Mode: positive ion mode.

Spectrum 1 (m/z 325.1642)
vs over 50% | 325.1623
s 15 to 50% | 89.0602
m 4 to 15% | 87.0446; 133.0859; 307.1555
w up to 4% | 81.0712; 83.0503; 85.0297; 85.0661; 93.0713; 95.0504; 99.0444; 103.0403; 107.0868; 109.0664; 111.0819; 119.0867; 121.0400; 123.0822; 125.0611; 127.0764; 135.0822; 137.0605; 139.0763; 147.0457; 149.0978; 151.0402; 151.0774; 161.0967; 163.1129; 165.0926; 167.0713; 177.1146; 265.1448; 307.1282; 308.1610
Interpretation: Tentative composition C15H26NaO6+. Estimated probability 0.56. Retention time: 2.0 min.
Peak formulas, by exact mass: 87.0446: C4H7O2+; 89.0602: C4H9O2+; 99.0444: C5H7O2+; 127.0764: C7H11O2+; 137.0605: C8H9O2+; 139.0763: C8H11O2+; 161.0967: C11H13O+; 163.1129: C11H15O+; 167.0713: C9H11O3+; 265.1448: C15H21O4+ (H5NaO2 lost); 325.1623: precursor

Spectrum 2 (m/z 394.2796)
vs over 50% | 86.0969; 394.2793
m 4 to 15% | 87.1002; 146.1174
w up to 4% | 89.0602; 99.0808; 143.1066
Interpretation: Ion C19H40NO7+, likely [M+H]+ of C19H39NO7; structure open. Estimated probability 0.73. Retention time: 2.1 min.
Peak formulas, by exact mass: 86.0969: C5H12N+; 146.1174: C7H16NO2+; 394.2793: precursor

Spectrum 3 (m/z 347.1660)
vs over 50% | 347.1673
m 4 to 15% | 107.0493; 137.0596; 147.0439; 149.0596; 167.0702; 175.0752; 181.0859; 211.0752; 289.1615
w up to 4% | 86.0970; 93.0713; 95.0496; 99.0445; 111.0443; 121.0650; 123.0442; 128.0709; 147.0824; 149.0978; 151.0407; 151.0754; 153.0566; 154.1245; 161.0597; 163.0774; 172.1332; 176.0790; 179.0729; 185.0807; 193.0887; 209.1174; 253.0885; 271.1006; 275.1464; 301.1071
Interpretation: By mass alone: 128.0709 C6H10NO2+, 111.0443 C6H7O2+, 99.0445 C5H7O2+, 95.0496 C6H7O+, 86.0970 C5H12N+. Possible markers: 86.0970 (leucine or isoleucine immonium). Retention time: 2.2 min.

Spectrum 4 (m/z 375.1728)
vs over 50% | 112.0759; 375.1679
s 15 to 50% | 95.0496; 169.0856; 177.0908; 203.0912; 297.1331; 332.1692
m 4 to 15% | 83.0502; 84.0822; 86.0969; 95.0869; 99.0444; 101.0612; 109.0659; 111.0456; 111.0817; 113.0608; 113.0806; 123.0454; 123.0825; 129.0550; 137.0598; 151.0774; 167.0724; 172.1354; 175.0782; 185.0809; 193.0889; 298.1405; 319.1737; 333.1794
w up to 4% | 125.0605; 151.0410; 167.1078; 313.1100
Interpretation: Neutral losses: HNCO to 332.1692. By mass alone: 129.0550 C6H9O3+, 112.0759 C6H10NO+, 99.0444 C5H7O2+, 95.0496 C6H7O+, 86.0969 C5H12N+. Possible markers: 86.0969 (leucine or isoleucine immonium). Retention time: 2.2 min.

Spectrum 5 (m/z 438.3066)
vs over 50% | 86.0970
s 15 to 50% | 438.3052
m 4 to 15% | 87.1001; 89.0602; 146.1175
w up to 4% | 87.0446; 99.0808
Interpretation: Tentative composition C21H44NO8+. The call may need more than this one scan. Estimated probability 0.51. Retention time: 2.3 min.
Peak formulas, by exact mass: 86.0970: C5H12N+; 89.0602: C4H9O2+; 146.1175: C7H16NO2+; 438.3052: precursor

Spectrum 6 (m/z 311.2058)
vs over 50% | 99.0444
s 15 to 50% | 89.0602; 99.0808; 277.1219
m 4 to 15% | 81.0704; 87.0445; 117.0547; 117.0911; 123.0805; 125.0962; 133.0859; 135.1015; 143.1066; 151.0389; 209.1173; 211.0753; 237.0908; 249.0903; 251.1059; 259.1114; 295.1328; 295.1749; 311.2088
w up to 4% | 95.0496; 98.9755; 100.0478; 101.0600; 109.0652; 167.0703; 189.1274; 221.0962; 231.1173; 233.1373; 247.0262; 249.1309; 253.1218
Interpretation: Ion C14H31O7+, likely [M+H]+ of C14H30O7; structure open. This scan alone may not settle the call. Estimated probability 0.79. Retention time: 2.3 min.
Peak formulas, by exact mass: 81.0704: C6H9+; 87.0445: C4H7O2+; 89.0602: C4H9O2+; 99.0444: C5H7O2+; 99.0808: C6H11O+; 117.0547: C5H9O3+; 117.0911: C6H13O2+; 123.0805: C8H11O+; 125.0962: C8H13O+; 135.1015: C6H15O3+; 143.1066: C8H15O2+; 209.1173: C12H17O3+; 295.1749: C13H27O7+ (CH4 lost); 311.2088: precursor

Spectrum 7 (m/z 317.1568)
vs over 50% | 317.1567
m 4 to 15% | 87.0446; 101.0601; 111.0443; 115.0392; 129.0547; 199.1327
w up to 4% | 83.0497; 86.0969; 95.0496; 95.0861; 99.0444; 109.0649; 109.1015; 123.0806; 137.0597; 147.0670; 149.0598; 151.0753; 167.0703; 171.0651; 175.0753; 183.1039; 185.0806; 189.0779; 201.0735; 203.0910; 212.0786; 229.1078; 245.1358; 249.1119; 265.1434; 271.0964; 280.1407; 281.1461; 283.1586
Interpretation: By mass alone: 115.0392 C5H7O3+, 111.0443 C6H7O2+, 109.1015 C8H13+, 101.0601 C5H9O2+, 99.0444 C5H7O2+, 95.0861 C7H11+, 95.0496 C6H7O+, 87.0446 C4H7O2+, 86.0969 C5H12N+, 83.0497 C5H7O+. Possible markers: 86.0969 (leucine or isoleucine immonium). Retention time: 2.4 min.

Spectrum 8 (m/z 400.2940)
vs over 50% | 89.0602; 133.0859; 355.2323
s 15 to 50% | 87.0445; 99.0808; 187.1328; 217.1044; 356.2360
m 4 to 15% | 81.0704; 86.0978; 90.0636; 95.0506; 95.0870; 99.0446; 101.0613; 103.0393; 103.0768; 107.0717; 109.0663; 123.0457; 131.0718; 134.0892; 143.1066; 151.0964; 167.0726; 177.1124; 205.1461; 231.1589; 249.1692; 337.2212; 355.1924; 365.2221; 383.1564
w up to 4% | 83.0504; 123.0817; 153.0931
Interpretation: By mass alone: 103.0393 C4H7O3+, 99.0808 C6H11O+, 99.0446 C5H7O2+, 89.0602 C4H9O2+, 87.0445 C4H7O2+, 81.0704 C6H9+. Possible markers: 89.0602 (polyethylene glycol unit). Retention time: 2.5 min.

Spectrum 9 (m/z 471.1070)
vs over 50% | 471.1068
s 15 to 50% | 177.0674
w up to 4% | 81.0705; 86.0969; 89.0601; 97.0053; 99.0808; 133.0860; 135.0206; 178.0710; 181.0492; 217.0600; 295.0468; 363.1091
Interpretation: Tentatively CCC1(COP(C)(=O)OCC2(CC)COP(C)(=O)OC2)COP(C)(=O)OC1 (C15H31O9P3, [M+Na]+). Class: Organic phosphonic acids and derivatives. Another ion of the same compound would help confirm this. Estimated probability 0.62. Retention time: 2.5 min.
Peak formulas, by exact mass: 81.0705: C6H9+; 89.0601: C4H9O2+; 99.0808: C6H11O+; 181.0492: C9H9O4+; 217.0600: C7H15NaO4P+; 295.0468: C8H18NaO6P2+; 363.1091: C13H26NaO6P2+; 471.1068: precursor

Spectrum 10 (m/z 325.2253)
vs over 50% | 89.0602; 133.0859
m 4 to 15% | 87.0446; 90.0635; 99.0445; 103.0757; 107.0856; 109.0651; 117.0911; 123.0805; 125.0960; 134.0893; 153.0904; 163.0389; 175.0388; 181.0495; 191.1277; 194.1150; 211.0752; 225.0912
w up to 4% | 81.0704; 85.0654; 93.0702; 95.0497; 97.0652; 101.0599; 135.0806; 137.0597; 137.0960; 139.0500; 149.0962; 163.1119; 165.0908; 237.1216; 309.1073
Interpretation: By mass alone: 109.0651 C7H9O+, 103.0757 C5H11O2+, 99.0445 C5H7O2+, 89.0602 C4H9O2+, 87.0446 C4H7O2+. Possible markers: 89.0602 (polyethylene glycol unit). Retention time: 2.5 min.

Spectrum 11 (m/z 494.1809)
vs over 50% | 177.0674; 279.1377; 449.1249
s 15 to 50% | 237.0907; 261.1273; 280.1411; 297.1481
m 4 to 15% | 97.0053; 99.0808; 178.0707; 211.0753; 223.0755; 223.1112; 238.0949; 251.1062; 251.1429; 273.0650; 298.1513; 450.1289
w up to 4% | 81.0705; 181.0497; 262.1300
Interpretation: Neutral losses: C2H7N to 449.1249. By mass alone: 99.0808 C6H11O+. Retention time: 2.5 min.

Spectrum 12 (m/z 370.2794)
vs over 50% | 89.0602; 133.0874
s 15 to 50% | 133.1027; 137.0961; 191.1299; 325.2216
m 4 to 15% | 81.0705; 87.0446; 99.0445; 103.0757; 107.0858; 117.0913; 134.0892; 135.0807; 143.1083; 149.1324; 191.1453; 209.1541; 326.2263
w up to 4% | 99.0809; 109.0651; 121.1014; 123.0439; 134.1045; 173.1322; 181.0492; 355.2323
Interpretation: Neutral losses: C2H7N to 325.2216. By mass alone: 117.0913 C6H13O2+, 107.0858 C8H11+, 89.0602 C4H9O2+. Possible markers: 89.0602 (polyethylene glycol unit). Retention time: 2.5 min.

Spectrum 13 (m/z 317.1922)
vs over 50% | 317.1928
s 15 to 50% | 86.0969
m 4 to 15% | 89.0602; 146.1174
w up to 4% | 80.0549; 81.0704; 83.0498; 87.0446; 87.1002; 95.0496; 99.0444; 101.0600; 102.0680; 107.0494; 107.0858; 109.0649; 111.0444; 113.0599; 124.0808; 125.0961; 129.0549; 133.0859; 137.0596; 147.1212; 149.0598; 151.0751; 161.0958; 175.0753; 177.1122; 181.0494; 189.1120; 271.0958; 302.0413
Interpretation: By mass alone: 113.0599 C6H9O2+, 101.0600 C5H9O2+, 99.0444 C5H7O2+, 89.0602 C4H9O2+, 87.0446 C4H7O2+, 86.0969 C5H12N+. Possible markers: 89.0602 (polyethylene glycol unit), 86.0969 (leucine or isoleucine immonium). Retention time: 2.6 min.

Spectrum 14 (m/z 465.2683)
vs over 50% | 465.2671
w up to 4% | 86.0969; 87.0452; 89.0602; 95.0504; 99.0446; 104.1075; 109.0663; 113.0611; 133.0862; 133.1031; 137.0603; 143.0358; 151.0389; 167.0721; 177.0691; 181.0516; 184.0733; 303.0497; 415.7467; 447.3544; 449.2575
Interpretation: By mass alone: 104.1075 C5H14NO+, 99.0446 C5H7O2+, 89.0602 C4H9O2+, 86.0969 C5H12N+. Possible markers: 104.1075 (choline), 89.0602 (polyethylene glycol unit). Retention time: 2.7 min.

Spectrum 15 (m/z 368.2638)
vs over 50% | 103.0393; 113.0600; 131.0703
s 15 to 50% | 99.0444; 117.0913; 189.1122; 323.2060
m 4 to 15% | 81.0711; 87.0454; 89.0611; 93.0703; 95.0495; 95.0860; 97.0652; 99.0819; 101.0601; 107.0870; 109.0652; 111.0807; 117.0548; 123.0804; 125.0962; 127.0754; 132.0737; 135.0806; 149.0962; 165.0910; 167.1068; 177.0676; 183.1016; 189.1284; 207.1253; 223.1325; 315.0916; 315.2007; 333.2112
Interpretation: Tentative composition C17H38NO7+. Estimated probability 0.57. Retention time: 2.8 min.
Peak formulas, by exact mass: 93.0703: C7H9+; 95.0495: C6H7O+; 95.0860: C7H11+; 97.0652: C6H9O+; 99.0444: C5H7O2+; 101.0601: C5H9O2+; 103.0393: C4H7O3+; 109.0652: C7H9O+; 111.0807: C7H11O+; 113.0600: C6H9O2+; 117.0548: C5H9O3+; 117.0913: C6H13O2+; 123.0804: C8H11O+; 125.0962: C8H13O+; 127.0754: C7H11O2+; 131.0703: C6H11O3+; 135.0806: C9H11O+; 149.0962: C10H13O+; 165.0910: C10H13O2+; 167.1068: C10H15O2+; 183.1016: C10H15O3+; 189.1122: C9H17O4+; 189.1284: C13H17O+; 323.2060: C15H31O7+ (C2H7N lost)
Candidates for C17H34O7 [M+NH4]+, with the chance of each: CCC(C)COCCOCCOCCOCCOCCC(=O)OC: 4%; CCCCCOCCOCCOCCOCCOCCC(=O)OC: 4%; CC(=O)OCCOCCOCCOCCOCCOCCC(C)C: 3%; something else: 89%

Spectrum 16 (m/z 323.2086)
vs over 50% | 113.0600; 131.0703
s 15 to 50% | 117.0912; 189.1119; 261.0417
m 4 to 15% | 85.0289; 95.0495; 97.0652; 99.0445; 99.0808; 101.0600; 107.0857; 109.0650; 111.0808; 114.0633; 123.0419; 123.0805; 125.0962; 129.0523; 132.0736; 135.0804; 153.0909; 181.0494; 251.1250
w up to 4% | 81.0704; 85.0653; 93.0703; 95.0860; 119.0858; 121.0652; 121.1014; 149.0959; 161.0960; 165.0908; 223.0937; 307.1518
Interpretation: By mass alone: 117.0912 C6H13O2+, 113.0600 C6H9O2+, 109.0650 C7H9O+, 101.0600 C5H9O2+, 99.0445 C5H7O2+, 95.0495 C6H7O+. Retention time: 2.8 min.

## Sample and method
Source given for the study: environmental samples
MS platform: Q Exactive
Study design: Samples were analyzed by untargeted data-dependent MS/MS to profile the chemicals of the indoor habitat. The runs include blanks and a QC, and no treatment comparison is designed.
Material: surface swab
Setting: roommates apartment
Extract: 50% ethanol swab
Project: MS Human Habitat Group 4
Keywords: Room, floor, furniture, environment
